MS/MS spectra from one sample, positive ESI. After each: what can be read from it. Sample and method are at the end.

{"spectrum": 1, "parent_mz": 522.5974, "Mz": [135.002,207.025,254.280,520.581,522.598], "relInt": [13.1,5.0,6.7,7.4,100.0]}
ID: Ion formula probably C36H76N+. RT 12.5 min.

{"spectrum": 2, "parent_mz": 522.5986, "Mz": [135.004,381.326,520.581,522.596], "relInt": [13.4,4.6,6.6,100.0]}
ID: Composition C36H76N+; not identified further. This scan alone may not settle the call. RT 13.0 min.

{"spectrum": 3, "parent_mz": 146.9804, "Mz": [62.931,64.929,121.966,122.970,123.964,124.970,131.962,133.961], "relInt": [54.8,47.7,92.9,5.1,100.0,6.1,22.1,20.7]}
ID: Likely inorganic or metal-containing ion. RT 13.1 min.

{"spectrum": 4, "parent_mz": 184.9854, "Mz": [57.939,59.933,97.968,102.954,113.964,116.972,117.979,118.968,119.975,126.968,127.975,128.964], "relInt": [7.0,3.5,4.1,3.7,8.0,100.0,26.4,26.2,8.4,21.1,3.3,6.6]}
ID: Likely inorganic or metal-containing ion. RT 13.2 min.

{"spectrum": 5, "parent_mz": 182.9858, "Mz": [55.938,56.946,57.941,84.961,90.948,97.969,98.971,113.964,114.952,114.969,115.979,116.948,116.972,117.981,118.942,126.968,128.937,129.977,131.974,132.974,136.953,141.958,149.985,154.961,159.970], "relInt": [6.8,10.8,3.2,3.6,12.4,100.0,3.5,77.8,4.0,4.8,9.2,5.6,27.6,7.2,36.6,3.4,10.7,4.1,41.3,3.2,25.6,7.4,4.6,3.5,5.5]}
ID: Likely inorganic or metal-containing ion. RT 13.4 min.

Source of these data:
Source given for the study: food metagenome
Acquired on: maXis
Extract: ethanol
Method: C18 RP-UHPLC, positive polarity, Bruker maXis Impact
Study: GFOP - Food - Plate5 meat
